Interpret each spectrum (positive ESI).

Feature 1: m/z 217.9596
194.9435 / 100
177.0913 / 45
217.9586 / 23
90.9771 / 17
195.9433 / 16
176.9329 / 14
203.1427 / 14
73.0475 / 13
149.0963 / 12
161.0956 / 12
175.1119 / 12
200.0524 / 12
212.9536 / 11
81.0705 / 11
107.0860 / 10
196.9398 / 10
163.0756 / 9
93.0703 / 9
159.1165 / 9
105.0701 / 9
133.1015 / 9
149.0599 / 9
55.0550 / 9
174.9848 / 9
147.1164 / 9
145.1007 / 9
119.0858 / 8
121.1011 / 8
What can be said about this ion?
No formula scored well. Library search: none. Observed at 3.0 min.

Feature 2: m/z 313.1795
187.1117 / 100 C13H15O+
74.0970 / 92
149.0961 / 47 C10H13O+
271.2047 / 22
147.0803 / 18 C10H11O+
109.1013 / 14 C8H13+
188.1151 / 12
57.0703 / 11 C4H9+
199.1111 / 11
95.0856 / 10 C7H11+
299.1996 / 10
269.1885 / 10
133.1008 / 9
107.0856 / 9 C8H11+
163.1114 / 9 C11H15O+
227.1424 / 9 C16H19O+
171.0798 / 8 C12H11O+
131.0856 / 8
213.1269 / 8 C15H17O+
147.1162 / 8
121.1007 / 8
189.1271 / 7 C13H17O+
123.1167 / 7
253.1944 / 7
81.0703 / 7 C6H9+
145.0645 / 6 C10H9O+
150.0993 / 6
93.0702 / 6 C7H9+
Best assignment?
C20H25O3+; most likely C20H24O3 as [M+H]+. No structure assigned. Confidence 0.80. Observed at 2.7 min.

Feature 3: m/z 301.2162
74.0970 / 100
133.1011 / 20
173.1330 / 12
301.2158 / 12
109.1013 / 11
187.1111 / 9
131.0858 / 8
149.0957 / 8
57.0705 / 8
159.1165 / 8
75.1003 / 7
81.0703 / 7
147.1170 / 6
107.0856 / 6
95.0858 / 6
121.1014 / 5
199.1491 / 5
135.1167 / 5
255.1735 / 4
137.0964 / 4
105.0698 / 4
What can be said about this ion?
Composition C20H29O2+; not identified further. Much of the strong signal is not assigned to this ion. Observed at 3.1 min.

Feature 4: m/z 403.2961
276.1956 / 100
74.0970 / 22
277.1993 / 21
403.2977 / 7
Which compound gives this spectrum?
Tentative formulas, best first: C24H39N2O3+ 0.20. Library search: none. Observed at 3.1 min.

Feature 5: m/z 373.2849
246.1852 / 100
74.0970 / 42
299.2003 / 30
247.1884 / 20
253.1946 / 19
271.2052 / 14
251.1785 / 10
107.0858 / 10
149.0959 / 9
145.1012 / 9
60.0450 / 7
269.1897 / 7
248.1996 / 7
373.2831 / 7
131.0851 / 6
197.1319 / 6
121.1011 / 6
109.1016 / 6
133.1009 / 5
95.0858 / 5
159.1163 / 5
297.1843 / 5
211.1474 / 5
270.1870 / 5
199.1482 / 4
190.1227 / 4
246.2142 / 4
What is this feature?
Fragments with one fitting formula: 149.0959 C10H13O+, 109.1016 C8H13+, 107.0858 C8H11+, 95.0858 C7H11+. No formula scored well. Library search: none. Observed at 3.1 min.

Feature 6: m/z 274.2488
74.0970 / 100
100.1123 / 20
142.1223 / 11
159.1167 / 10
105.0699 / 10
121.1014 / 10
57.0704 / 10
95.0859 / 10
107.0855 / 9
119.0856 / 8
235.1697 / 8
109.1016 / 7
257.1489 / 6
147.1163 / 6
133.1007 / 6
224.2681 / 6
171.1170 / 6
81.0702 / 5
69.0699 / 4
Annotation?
Fragments with one fitting formula: 100.1123 C6H14N+, 74.0970 C4H12N+, 57.0704 C4H9+. Tentative formulas, best first: C14H32N3O2+ 0.44. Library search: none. Observed at 2.7 min.

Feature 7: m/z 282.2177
129.1023 / 100 C6H13N2O+
166.1226 / 42 C10H16NO+
74.0970 / 18 C4H12N+
211.1803 / 14 C12H23N2O+
95.0859 / 10 C7H11+
81.0704 / 10 C6H9+
282.2208 / 9 precursor
89.0602 / 8
69.0706 / 8 C5H9+
83.0861 / 8 C6H11+
154.1226 / 6 C9H16NO+
223.1118 / 6
109.1016 / 6 C8H13+
167.1258 / 6
107.0858 / 5 C8H11+
85.0654 / 5 C5H9O+
93.0704 / 5 C7H9+
265.1590 / 5
268.9795 / 4
57.0707 / 4 C4H9+
145.1016 / 4
123.1174 / 4
130.1058 / 4
Identity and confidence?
Best ion formula, uncertain: C15H28N3O2+. Confidence 0.62. Observed at 3.2 min.

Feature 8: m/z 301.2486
74.0970 / 100 C4H12N+
133.1018 / 23
173.1332 / 18
109.1019 / 17 C8H13+
57.0705 / 14 C4H9+
131.0852 / 13
123.1171 / 12
149.0955 / 12 C10H13O+
159.1169 / 10
187.1114 / 10
81.0704 / 9 C6H9+
107.0856 / 8 C8H11+
255.1738 / 8
69.0705 / 7 C5H9+
169.1220 / 7 C10H17O2+
121.1011 / 7
147.1156 / 6
213.1266 / 6
75.1001 / 6
93.0699 / 6 C7H9+
95.0858 / 5 C7H11+
105.0696 / 5 C8H9+
185.1327 / 5
174.1358 / 5
143.0846 / 5
197.1330 / 5
187.0749 / 5
117.0696 / 4 C9H9+
Annotation?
Best ion formula, uncertain: C16H33N2O3+. This ion alone may not settle the call. Confidence 0.60. Observed at 3.0 min.

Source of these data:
Source given for the study: environmental samples
Mass spectrometer: Q Exactive HF
Preparation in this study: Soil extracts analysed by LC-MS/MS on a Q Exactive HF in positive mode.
Study design: Non-targeted LC-MS/MS profiling of the soil metabolome from a forest, sampled. The runs are soil samples with blanks and pooled QC; no treatment groups are defined.
Sample: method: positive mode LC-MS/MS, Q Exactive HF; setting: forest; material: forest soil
Dataset: Tuebingen Forest Soil Meta-Metabolome
